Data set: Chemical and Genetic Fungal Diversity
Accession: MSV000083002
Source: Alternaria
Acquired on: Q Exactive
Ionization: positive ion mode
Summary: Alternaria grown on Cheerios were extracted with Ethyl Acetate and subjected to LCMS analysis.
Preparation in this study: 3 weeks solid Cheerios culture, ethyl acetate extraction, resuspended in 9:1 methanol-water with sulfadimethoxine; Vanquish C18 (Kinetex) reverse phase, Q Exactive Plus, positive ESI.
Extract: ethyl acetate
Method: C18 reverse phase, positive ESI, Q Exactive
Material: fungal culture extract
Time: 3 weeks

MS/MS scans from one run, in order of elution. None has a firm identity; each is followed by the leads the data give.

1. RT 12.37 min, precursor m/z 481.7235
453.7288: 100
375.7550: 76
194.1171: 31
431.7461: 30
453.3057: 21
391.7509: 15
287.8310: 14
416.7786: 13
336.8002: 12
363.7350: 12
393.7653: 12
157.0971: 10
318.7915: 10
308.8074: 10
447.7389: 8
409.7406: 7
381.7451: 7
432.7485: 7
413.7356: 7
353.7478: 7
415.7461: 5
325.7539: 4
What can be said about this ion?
Reads as inorganic or metal-containing ion.

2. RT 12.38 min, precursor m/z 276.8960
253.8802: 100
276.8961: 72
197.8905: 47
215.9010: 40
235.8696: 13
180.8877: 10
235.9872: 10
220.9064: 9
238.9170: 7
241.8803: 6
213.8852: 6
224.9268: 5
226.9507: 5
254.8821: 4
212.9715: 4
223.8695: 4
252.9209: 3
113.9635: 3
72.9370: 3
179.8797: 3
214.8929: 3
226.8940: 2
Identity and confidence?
Reads as inorganic or metal-containing ion.

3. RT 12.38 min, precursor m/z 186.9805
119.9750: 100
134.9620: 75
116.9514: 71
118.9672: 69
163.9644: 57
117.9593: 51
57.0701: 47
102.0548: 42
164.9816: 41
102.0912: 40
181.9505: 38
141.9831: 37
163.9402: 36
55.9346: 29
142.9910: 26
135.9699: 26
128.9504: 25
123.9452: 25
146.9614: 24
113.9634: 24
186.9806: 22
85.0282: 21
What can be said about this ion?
Reads as inorganic or metal-containing ion.
